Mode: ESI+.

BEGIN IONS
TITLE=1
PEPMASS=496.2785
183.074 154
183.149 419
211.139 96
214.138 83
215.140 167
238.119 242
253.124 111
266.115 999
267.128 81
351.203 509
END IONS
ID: Best ion formula, uncertain: C23H38N5O7+. Another ion of the same compound would help confirm this. Confidence 0.57. RT 149 s.
Fragment ions: m/z 267.128 C8H19N4O6+; m/z 253.124 C17H17O2+; m/z 238.119 C11H16N3O3+; m/z 215.140 C10H19N2O3+; m/z 211.139 C6H19N4O4+; m/z 183.149 C10H19N2O+

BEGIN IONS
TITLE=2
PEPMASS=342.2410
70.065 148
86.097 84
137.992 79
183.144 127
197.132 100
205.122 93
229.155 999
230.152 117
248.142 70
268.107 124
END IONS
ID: [M+H]+ of C17H31N3O4; a weak lead is diprotin A, CCC(C)C(N)C(=O)N1CCCC1C(=O)NC(C(=O)O)C(C)CC or something close to it. Confidence 0.58. RT 140 s.
Chance of each structure for C17H31N3O4 [M+H]+: diprotin A, CCC(C)C(N)C(=O)N1CCCC1C(=O)NC(C(=O)O)C(C)CC, p=0.22; something else, p=0.78
Fragment ions: m/z 229.155 C11H21N2O3+; m/z 197.132 C15H17+; m/z 86.097 C5H12N+; m/z 70.065 C4H8N+

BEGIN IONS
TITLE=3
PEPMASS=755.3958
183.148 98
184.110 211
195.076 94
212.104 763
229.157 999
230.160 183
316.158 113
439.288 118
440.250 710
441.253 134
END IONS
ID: Likely formula C33H54N8O12 ([M+H]+, ion C33H55N8O12+). Confidence 0.86. RT 149 s.
Fragment ions: m/z 212.104 C9H14N3O3+; m/z 195.076 C9H11N2O3+; m/z 183.148 C10H19N2O+

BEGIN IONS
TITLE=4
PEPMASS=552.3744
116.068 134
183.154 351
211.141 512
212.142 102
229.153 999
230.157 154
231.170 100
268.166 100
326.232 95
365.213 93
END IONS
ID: Best ion formula, uncertain: C28H50N5O6+. Confidence 0.60. RT 174 s.
Chance of each structure for C28H49N5O6 [M+H]+: CCC(C)C(N)C(=O)N1CCCC1C(=O)NC(C(=O)N1CCCC1C(=O)NC(C(=O)O)C(C)CC)C(C)CC (in silico), p=0.13; something else, p=0.87
Fragment ions: m/z 268.166 C13H22N3O3+; m/z 231.170 C11H23N2O3+; m/z 229.153 C11H21N2O3+; m/z 211.141 C6H19N4O4+

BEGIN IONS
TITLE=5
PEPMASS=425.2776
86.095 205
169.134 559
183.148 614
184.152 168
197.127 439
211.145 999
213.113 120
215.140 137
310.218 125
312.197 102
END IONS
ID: Best ion formula, uncertain: C21H37N4O5+. Confidence 0.58. RT 145 s.
Fragment ions: m/z 312.197 C20H26NO2+; m/z 215.140 C10H19N2O3+; m/z 211.145 C11H19N2O2+; m/z 197.127 C10H17N2O2+; m/z 183.148 C10H19N2O+; m/z 169.134 C9H17N2O+; m/z 86.095 C5H12N+

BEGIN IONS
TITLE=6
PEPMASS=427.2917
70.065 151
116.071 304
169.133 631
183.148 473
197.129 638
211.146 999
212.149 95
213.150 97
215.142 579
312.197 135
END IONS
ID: Likely formula C21H38N4O5 ([M+H]+, ion C21H39N4O5+). Likely class: Polypeptides. This scan alone may not settle the call. Confidence 0.88. RT 143 s.
Chance of each structure for C21H38N4O5 [M+H]+: CC(C)CC(NC(=O)C(N)C(C)C)C(=O)N1CCCC1C(=O)NC(C(=O)O)C(C)C, p=0.16; CCC(C)C(NC(=O)C(N)C(C)C)C(=O)N1CCCC1C(=O)NC(C(=O)O)C(C)C (in silico), p=0.07; something else, p=0.77
Fragment ions: m/z 312.197 C20H26NO2+; m/z 211.146 C11H19N2O2+; m/z 197.129 C10H17N2O2+; m/z 183.148 C10H19N2O+; m/z 169.133 C9H17N2O+; m/z 116.071 C5H10NO2+; m/z 70.065 C4H8N+

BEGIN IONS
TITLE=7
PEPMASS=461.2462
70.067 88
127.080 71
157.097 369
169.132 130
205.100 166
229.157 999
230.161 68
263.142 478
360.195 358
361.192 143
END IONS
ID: Likely formula C20H36N4O6S ([M+H]+, ion C20H37N4O6S+). Likely class: Carboxylic acids and derivatives. This scan alone may not settle the call. Confidence 0.83. RT 143 s.
Chance of each structure for C20H36N4O6S [M+H]+: CCC(C)C(NC(=O)C1CCCN1C(=O)C(CCSC)NC(=O)C(N)C(C)O)C(=O)O (in silico), p=0.09; CSCCC(NC(=O)C(N)C(C)O)C(=O)N1CCCC1C(=O)NC(CC(C)C)C(=O)O (in silico), p=0.04; something else, p=0.87
Fragment ions: m/z 361.192 C15H29N4O4S+; m/z 229.157 C16H21O+; m/z 169.132 C9H17N2O+; m/z 157.097 C7H13N2O2+; m/z 70.067 C4H8N+

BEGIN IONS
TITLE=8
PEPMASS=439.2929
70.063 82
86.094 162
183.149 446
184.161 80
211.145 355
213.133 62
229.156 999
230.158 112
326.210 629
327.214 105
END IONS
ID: Likely formula C22H38N4O5 ([M+H]+, ion C22H39N4O5+). Likely class: Polypeptides. This scan alone may not settle the call. Confidence 0.87. RT 165 s.
Fragment ions: m/z 229.156 C11H21N2O3+; m/z 213.133 C9H17N4O2+; m/z 211.145 C11H19N2O2+; m/z 183.149 C10H19N2O+; m/z 70.063 C4H8N+

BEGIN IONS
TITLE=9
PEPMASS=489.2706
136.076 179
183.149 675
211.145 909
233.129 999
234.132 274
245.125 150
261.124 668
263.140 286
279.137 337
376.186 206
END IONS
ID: [M+H]+ of C25H36N4O6; a weak lead is CC(C)CC(N)C(=O)N1CCCC1C(=O)NC(Cc1ccc(O)cc1)C(=O)N1CCCC1C(=O)O or something close to it. Likely class: Polypeptides. This scan alone may not settle the call. Confidence 0.51. RT 143 s.
Chance of each structure for C25H36N4O6 [M+H]+: CC(C)CC(N)C(=O)N1CCCC1C(=O)NC(Cc1ccc(O)cc1)C(=O)N1CCCC1C(=O)O, p=0.27; CCC(C)C(N)C(=O)N1CCCC1C(=O)NC(Cc1ccc(O)cc1)C(=O)N1CCCC1C(=O)O (in silico), p=0.04; something else, p=0.69
Fragment ions: m/z 263.140 C14H19N2O3+; m/z 261.124 C14H17N2O3+; m/z 245.125 C9H17N4O4+; m/z 233.129 C13H17N2O2+; m/z 211.145 C11H19N2O2+; m/z 183.149 C10H19N2O+; m/z 136.076 C8H10NO+

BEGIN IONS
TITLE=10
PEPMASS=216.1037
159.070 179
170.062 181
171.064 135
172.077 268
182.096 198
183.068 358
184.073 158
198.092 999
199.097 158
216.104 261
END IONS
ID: Best ion formula, uncertain: C13H14NO2+. Confidence 0.73. RT 170 s.
Fragment ions: m/z 216.104 C13H14NO2+ precursor; m/z 198.092 C13H12NO+ (H2O lost); m/z 172.077 C11H10NO+ (C2H4O lost)

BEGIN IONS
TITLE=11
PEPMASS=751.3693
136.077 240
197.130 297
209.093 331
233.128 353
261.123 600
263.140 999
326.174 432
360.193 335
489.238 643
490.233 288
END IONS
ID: [M+H]+ of C38H50N6O10; probably CC(C)C(NC(=O)C1CCCN1C(=O)C(N)Cc1ccc(O)cc1)C(=O)NC(CCC(=O)O)C(=O)N1CCCC1C(=O)NC(Cc1ccccc1)C(=O)O or a near isomer. Likely class: Carboxylic acids and derivatives. Confidence 0.76. RT 163 s.
Chance of each structure for C38H50N6O10 [M+H]+: CC(C)C(NC(=O)C1CCCN1C(=O)C(N)Cc1ccc(O)cc1)C(=O)NC(CCC(=O)O)C(=O)N1CCCC1C(=O)NC(Cc1ccccc1)C(=O)O, p=0.76; something else, p=0.24
Fragment ions: m/z 261.123 C14H17N2O3+; m/z 233.128 C13H17N2O2+; m/z 209.093 C10H13N2O3+; m/z 197.130 C10H17N2O2+; m/z 136.077 C8H10NO+

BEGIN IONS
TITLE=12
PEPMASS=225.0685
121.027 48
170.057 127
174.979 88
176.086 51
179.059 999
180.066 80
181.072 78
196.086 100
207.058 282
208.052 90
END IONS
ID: Tentatively phenazine-1-carboxylic acid, O=C(O)c1cccc2nc3ccccc3nc12 (C13H8N2O2, [M+H]+). This scan alone may not settle the call. Confidence 0.58. RT 172 s.
Chance of each structure for C13H8N2O2 [M+H]+: phenazine-1-carboxylic acid, O=C(O)c1cccc2nc3ccccc3nc12, p=0.58; something else, p=0.42
Fragment ions: m/z 207.058 C13H7N2O+ (H2O lost); m/z 179.059 C12H7N2+ (CH2O2 lost); m/z 121.027 C7H5O2+

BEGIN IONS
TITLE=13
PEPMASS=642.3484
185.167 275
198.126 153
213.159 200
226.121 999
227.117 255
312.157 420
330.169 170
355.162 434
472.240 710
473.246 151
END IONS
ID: Likely formula C28H47N7O10 ([M+H]+, ion C28H48N7O10+). Confidence 0.74. RT 140 s.
Fragment ions: m/z 473.246 C22H37N2O9+; m/z 227.117 C14H15N2O+; m/z 213.159 C11H21N2O2+

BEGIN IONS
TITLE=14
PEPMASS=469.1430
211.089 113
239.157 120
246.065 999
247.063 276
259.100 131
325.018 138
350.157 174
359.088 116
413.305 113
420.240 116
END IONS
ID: Likely phenazine-1-carboxamide, NC(=O)c1cccc2nc3ccccc3nc12 (C13H9N3O, [2M+Na]+). Likely class: Diazanaphthalenes. Another ion of the same compound would help confirm this. Confidence 0.86. RT 185 s.
Fragment ions: m/z 359.088 C21H12N4NaO+; m/z 259.100 C16H11N4+

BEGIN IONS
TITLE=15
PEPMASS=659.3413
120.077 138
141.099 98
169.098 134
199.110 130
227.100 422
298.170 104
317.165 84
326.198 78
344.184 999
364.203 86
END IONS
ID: Likely formula C32H46N6O9 ([M+H]+, ion C32H47N6O9+). Likely class: Carboxylic acids and derivatives. This scan alone may not settle the call. Confidence 0.87. RT 166 s.
Chance of each structure for C32H46N6O9 [M+H]+: CC(N)C(=O)N1CCCC1C(=O)NC(Cc1ccccc1)C(=O)N1CCCC1C(=O)NC(CCC(=O)O)C(=O)NC(C(=O)O)C(C)C (in silico), p=0.19; something else, p=0.81
Fragment ions: m/z 298.170 C9H24N5O6+; m/z 227.100 C5H15N4O6+; m/z 169.098 C8H13N2O2+; m/z 120.077 C3H10N3O2+

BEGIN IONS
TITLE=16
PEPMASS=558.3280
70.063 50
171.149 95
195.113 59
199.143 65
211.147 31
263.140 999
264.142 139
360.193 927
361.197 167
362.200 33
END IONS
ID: [M+H]+ of C29H43N5O6; probably CC(C)C(N)C(=O)NC(C(=O)N1CCCC1C(=O)N1CCCC1C(=O)NC(Cc1ccccc1)C(=O)O)C(C)C or a near isomer. Likely class: Polypeptides. Confidence 0.78. RT 158 s.
Chance of each structure for C29H43N5O6 [M+H]+: CC(C)C(N)C(=O)NC(C(=O)N1CCCC1C(=O)N1CCCC1C(=O)NC(Cc1ccccc1)C(=O)O)C(C)C, p=0.78; something else, p=0.22
Fragment ions: m/z 360.193 C19H26N3O4+; m/z 199.143 C10H19N2O2+; m/z 195.113 C10H15N2O2+; m/z 171.149 C9H19N2O+

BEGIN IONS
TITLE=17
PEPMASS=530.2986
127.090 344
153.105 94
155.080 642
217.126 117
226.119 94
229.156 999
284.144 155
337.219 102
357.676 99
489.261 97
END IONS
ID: [M+H]+ of C27H39N5O6; a weak lead is CCC(C)C(NC(=O)C1CCCN1C(=O)CNC(=O)C1CCCN1C(=O)C(N)Cc1ccccc1)C(=O)O or something close to it. Likely class: Polypeptides. This scan alone may not settle the call. Confidence 0.52. RT 176 s.
Chance of each structure for C27H39N5O6 [M+H]+: CCC(C)C(NC(=O)C1CCCN1C(=O)CNC(=O)C1CCCN1C(=O)C(N)Cc1ccccc1)C(=O)O, p=0.33; CC(C)CC(NC(=O)C1CCCN1C(=O)CNC(=O)C1CCCN1C(=O)C(N)Cc1ccccc1)C(=O)O (in silico), p=0.07; CCC(C)C(NC(=O)C1CCCN1C(=O)C(Cc1ccccc1)NC(=O)C1CCCN1C(=O)CN)C(=O)O, p=0.03; something else, p=0.57
Fragment ions: m/z 337.219 C23H29O2+; m/z 284.144 C21H18N+; m/z 226.119 C10H16N3O3+

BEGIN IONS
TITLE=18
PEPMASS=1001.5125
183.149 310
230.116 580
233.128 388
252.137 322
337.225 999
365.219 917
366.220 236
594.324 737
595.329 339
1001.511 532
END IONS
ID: [M+H]+ of C50H68N10O12; a weak lead is CCC(C)C(NC(=O)C1CCCN1C(=O)CNC(=O)C1CCCN1C(=O)C(Cc1ccccc1)NC(=O)C1CCCN1C(=O)C(N)Cc1ccc(O)cc1)C(=O)N1CCCC1C(=O)NC(CC(N)=O)C(=O)O or something close to it. Likely class: Carboxylic acids and derivatives. Confidence 0.51. RT 170 s.
Chance of each structure for C50H68N10O12 [M+H]+: CCC(C)C(NC(=O)C1CCCN1C(=O)CNC(=O)C1CCCN1C(=O)C(Cc1ccccc1)NC(=O)C1CCCN1C(=O)C(N)Cc1ccc(O)cc1)C(=O)N1CCCC1C(=O)NC(CC(N)=O)C(=O)O, p=0.38; something else, p=0.62
Fragment ions: m/z 1001.511 C50H69N10O12+ precursor; m/z 183.149 C10H19N2O+

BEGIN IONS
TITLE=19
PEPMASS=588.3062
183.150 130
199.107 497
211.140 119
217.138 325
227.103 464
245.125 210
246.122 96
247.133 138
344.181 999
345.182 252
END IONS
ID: Likely formula C29H41N5O8 ([M+H]+, ion C29H42N5O8+). This scan alone may not settle the call. Confidence 0.83. RT 157 s.
Fragment ions: m/z 247.133 C15H19O3+; m/z 245.125 C9H17N4O4+; m/z 227.103 C10H15N2O4+; m/z 211.140 C6H19N4O4+; m/z 199.107 C9H15N2O3+; m/z 183.150 C10H19N2O+

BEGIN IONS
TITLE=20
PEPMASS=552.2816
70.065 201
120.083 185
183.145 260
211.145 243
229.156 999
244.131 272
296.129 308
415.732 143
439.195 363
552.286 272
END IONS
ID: [M+Na]+ of C27H39N5O6; a weak lead is CCC(C)C(NC(=O)C1CCCN1C(=O)CNC(=O)C1CCCN1C(=O)C(N)Cc1ccccc1)C(=O)O or something close to it. Another ion of the same compound would help confirm this. Confidence 0.51. RT 170 s.
Fragment ions: m/z 70.065 C4H8N+

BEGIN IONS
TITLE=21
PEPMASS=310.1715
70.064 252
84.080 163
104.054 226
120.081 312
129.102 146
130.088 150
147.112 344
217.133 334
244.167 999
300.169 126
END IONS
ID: Best ion formula, uncertain: C19H21FN3+. This scan alone may not settle the call. Some main peaks are unassigned, so the spectrum may be mixed. RT 136 s.

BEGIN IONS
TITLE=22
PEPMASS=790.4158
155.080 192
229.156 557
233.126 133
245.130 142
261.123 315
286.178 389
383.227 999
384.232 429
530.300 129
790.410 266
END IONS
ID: [M+H]+ of C41H55N7O9; a weak lead is CCC(C)C(NC(=O)C1CCCN1C(=O)CNC(=O)C1CCCN1C(=O)C(Cc1ccccc1)NC(=O)C1CCCN1C(=O)C(N)Cc1ccc(O)cc1)C(=O)O or something close to it. Confidence 0.59. RT 174 s.
Chance of each structure for C41H55N7O9 [M+H]+: CCC(C)C(NC(=O)C1CCCN1C(=O)CNC(=O)C1CCCN1C(=O)C(Cc1ccccc1)NC(=O)C1CCCN1C(=O)C(N)Cc1ccc(O)cc1)C(=O)O, p=0.59; CC(C)CC(NC(=O)C1CCCN1C(=O)CNC(=O)C1CCCN1C(=O)C(Cc1ccccc1)NC(=O)C1CCCN1C(=O)C(N)Cc1ccc(O)cc1)C(=O)O (in silico), p=0.03; something else, p=0.38
Fragment ions: m/z 790.410 C41H56N7O9+ precursor; m/z 261.123 C14H17N2O3+; m/z 229.156 C11H21N2O3+; m/z 155.080 C7H11N2O2+

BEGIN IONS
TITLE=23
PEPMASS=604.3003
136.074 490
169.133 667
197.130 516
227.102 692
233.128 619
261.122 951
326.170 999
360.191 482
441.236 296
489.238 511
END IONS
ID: Likely formula C29H41N5O9 ([M+H]+, ion C29H42N5O9+). This scan alone may not settle the call. Confidence 0.85. RT 133 s.
Chance of each structure for C29H41N5O9 [M+H]+: beta-casochemotide-1, CC(C)C(NC(=O)C1CCCN1C(=O)C(N)Cc1ccc(O)cc1)C(=O)NC(CCC(=O)O)C(=O)N1CCCC1C(=O)O, p=0.43; something else, p=0.57
Fragment ions: m/z 489.238 C24H33N4O7+; m/z 233.128 C13H17N2O2+; m/z 227.102 C10H15N2O4+; m/z 197.130 C10H17N2O2+; m/z 169.133 C9H17N2O+

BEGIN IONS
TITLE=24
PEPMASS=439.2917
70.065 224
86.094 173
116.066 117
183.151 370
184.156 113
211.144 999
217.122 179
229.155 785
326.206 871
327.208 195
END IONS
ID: Best ion formula, uncertain: C22H39N4O5+. Confidence 0.62. RT 139 s.
Chance of each structure for C22H38N4O5 [M+H]+: CC(C)CC(N)C(=O)N1CCCC1C(=O)N1CCCC1C(=O)NC(CC(C)C)C(=O)O, p=0.07; CCC(C)C(NC(=O)C1CCCN1C(=O)C1CCCN1C(=O)C(N)CC(C)C)C(=O)O (in silico), p=0.04; CCC(C)C(N)C(=O)N1CCCC1C(=O)N1CCCC1C(=O)NC(C(=O)O)C(C)CC (in silico), p=0.03; something else, p=0.86
Fragment ions: m/z 326.206 C16H28N3O4+; m/z 229.155 C11H21N2O3+; m/z 217.122 C14H17O2+; m/z 211.144 C11H19N2O2+; m/z 183.151 C10H19N2O+; m/z 70.065 C4H8N+

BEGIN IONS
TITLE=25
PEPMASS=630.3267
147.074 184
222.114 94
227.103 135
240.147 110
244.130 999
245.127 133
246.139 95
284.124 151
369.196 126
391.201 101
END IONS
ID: Likely formula C30H43N7O8 ([M+H]+, ion C30H44N7O8+). Likely class: Polypeptides. This scan alone may not settle the call. Confidence 0.88. RT 133 s.
Chance of each structure for C30H43N7O8 [M+H]+: NCCCCC(NC(=O)C1CCC(=O)N1)C(=O)NC(Cc1ccccc1)C(=O)N1CCCC1C(=O)NC(CCC(N)=O)C(=O)O (in silico), p=0.19; something else, p=0.81
Fragment ions: m/z 245.127 C14H17N2O2+

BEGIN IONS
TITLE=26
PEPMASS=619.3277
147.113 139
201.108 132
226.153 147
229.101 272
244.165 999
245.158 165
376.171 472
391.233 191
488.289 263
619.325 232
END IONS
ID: Best ion formula, uncertain: C38H43N4O4+. Confidence 0.51. RT 137 s.
Fragment ions: m/z 619.325 C38H43N4O4+ precursor; m/z 391.233 C20H31N4O4+; m/z 376.171 C27H22NO+; m/z 245.158 C10H21N4O3+; m/z 244.165 C11H22N3O3+; m/z 229.101 C18H13+; m/z 226.153 C11H20N3O2+; m/z 147.113 C6H15N2O2+

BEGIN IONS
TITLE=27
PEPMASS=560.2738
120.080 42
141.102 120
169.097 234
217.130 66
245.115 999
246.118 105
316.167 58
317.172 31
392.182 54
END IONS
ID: [M+H]+ of C27H37N5O8; probably CC(N)C(=O)N1CCCC1C(=O)NC(Cc1ccccc1)C(=O)N1CCCC1C(=O)NC(CCC(=O)O)C(=O)O or a near isomer. Likely class: Polypeptides. Confidence 0.78. RT 136 s.
Chance of each structure for C27H37N5O8 [M+H]+: CC(N)C(=O)N1CCCC1C(=O)NC(Cc1ccccc1)C(=O)N1CCCC1C(=O)NC(CCC(=O)O)C(=O)O, p=0.78; something else, p=0.22
Fragment ions: m/z 217.130 C8H17N4O3+; m/z 169.097 C8H13N2O2+; m/z 141.102 C7H13N2O+; m/z 120.080 C8H10N+

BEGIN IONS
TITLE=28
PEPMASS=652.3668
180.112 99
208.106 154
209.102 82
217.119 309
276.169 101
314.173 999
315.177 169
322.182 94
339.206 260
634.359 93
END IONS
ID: Likely formula C30H49N7O9 ([M+H]+, ion C30H50N7O9+). Likely class: Polypeptides. Confidence 0.86. RT 128 s.
Chance of each structure for C30H49N7O9 [M+H]+: CC(C)CC(NC(=O)C1CCCN1C(=O)C(N)CCC(N)=O)C(=O)N1CCCC1C(=O)N1CCCC1C(=O)NC(C(=O)O)C(C)O (in silico), p=0.13; something else, p=0.87
Fragment ions: m/z 634.359 C30H48N7O8+ (H2O lost); m/z 180.112 C9H14N3O+

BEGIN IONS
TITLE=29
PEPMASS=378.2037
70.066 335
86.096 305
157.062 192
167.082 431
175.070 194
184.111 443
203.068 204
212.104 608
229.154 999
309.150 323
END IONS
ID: Reads as magnesium adduct ion (MgC18H30N2O5+). Confidence 0.60. RT 151 s.

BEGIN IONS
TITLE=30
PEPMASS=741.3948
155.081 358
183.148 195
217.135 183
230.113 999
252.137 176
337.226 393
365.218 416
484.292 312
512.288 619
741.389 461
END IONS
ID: [M+H]+ of C36H52N8O9; a weak lead is CCC(C)C(NC(=O)C1CCCN1C(=O)CNC(=O)C1CCCN1C(=O)C(N)Cc1ccccc1)C(=O)N1CCCC1C(=O)NC(CC(N)=O)C(=O)O or something close to it. Confidence 0.63. RT 151 s.
Chance of each structure for C36H52N8O9 [M+H]+: CCC(C)C(NC(=O)C1CCCN1C(=O)CNC(=O)C1CCCN1C(=O)C(N)Cc1ccccc1)C(=O)N1CCCC1C(=O)NC(CC(N)=O)C(=O)O, p=0.63; CC(C)CC(NC(=O)C1CCCN1C(=O)CNC(=O)C1CCCN1C(=O)C(N)Cc1ccccc1)C(=O)N1CCCC1C(=O)NC(CC(N)=O)C(=O)O (in silico), p=0.03; something else, p=0.34
Fragment ions: m/z 741.389 C36H53N8O9+ precursor; m/z 217.135 C13H17N2O+; m/z 183.148 C10H19N2O+; m/z 155.081 C7H11N2O2+

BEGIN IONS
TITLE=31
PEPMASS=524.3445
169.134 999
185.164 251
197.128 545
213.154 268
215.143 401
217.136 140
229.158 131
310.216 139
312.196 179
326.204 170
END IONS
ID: [M+H]+ of C26H45N5O6; a weak lead is CC(C)CC(NC(=O)C(N)C(C)C)C(=O)N1CCCC1C(=O)NC(C(=O)N1CCCC1C(=O)O)C(C)C or something close to it. Likely class: Polypeptides. This scan alone may not settle the call. Confidence 0.51. RT 153 s.
Chance of each structure for C26H45N5O6 [M+H]+: CC(C)CC(NC(=O)C(N)C(C)C)C(=O)N1CCCC1C(=O)NC(C(=O)N1CCCC1C(=O)O)C(C)C, p=0.51; CCC(C)C(NC(=O)C(N)C(C)C)C(=O)N1CCCC1C(=O)NC(C(=O)N1CCCC1C(=O)O)C(C)C (in silico), p=0.03; something else, p=0.46
Fragment ions: m/z 229.158 C16H21O+; m/z 215.143 C15H19O+; m/z 197.128 C10H17N2O2+; m/z 169.134 C9H17N2O+

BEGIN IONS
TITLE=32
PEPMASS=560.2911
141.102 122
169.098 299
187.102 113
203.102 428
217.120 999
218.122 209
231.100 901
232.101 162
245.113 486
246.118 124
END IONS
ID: Likely formula C24H41N5O10 ([M+H]+, ion C24H42N5O10+). Likely class: Polypeptides. This scan alone may not settle the call. Confidence 0.92. RT 128 s.
Chance of each structure for C24H41N5O10 [M+H]+: CCC(C)C(NC(=O)C(CCC(=O)O)NC(=O)C(N)C(C)O)C(=O)N1CCCC1C(=O)NC(C(=O)O)C(C)O (in silico), p=0.11; CC(C)CC(NC(=O)C(CCC(=O)O)NC(=O)C(N)C(C)O)C(=O)N1CCCC1C(=O)NC(C(=O)O)C(C)O (in silico), p=0.07; something else, p=0.82
Fragment ions: m/z 245.113 C10H17N2O5+; m/z 203.102 C8H15N2O4+; m/z 169.098 C8H13N2O2+; m/z 141.102 C7H13N2O+

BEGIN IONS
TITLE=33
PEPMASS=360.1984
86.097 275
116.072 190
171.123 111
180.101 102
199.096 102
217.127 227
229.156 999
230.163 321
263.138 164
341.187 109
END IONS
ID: Best ion formula, uncertain: C16H30N3O4S+. This scan alone may not settle the call. Confidence 0.69. RT 143 s.
Chance of each structure for C16H29N3O4S [M+H]+: Met-Pro-Ile, CCC(C)C(NC(=O)C1CCCN1C(=O)C(N)CCSC)C(=O)O, p=0.25; Met-Pro-Leu, CSCCC(N)C(=O)N1CCCC1C(=O)NC(CC(C)C)C(=O)O, p=0.06; CSCCC(N)C(=O)N1CCC(C(=O)NC(C(=O)O)C(C)C)CC1, p=0.03; something else, p=0.66
Fragment ions: m/z 263.138 C14H19N2O3+ (C2H11NOS lost); m/z 229.156 C11H21N2O3+; m/z 217.127 C11H21O2S+; m/z 199.096 C10H15O4+; m/z 180.101 C10H14NO2+; m/z 116.072 C5H10NO2+; m/z 86.097 C5H12N+

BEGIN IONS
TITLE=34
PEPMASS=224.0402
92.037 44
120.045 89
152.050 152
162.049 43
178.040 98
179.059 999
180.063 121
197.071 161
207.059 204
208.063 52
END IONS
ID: Likely Dihydroaeruginoic acid, O=C(O)C1CSC(c2ccccc2O)=N1 (C10H9NO3S, [M+H]+). Confidence 0.76. RT 190 s.
Chance of each structure for C10H9NO3S [M+H]+: Dihydroaeruginoic acid, O=C(O)C1CSC(c2ccccc2O)=N1, p=0.76; something else, p=0.24
Fragment ions: m/z 120.045 C7H6NO+

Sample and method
Organism or sample type: Pseudomonas aeruginosa
Instrument: microTOF LC
Preparation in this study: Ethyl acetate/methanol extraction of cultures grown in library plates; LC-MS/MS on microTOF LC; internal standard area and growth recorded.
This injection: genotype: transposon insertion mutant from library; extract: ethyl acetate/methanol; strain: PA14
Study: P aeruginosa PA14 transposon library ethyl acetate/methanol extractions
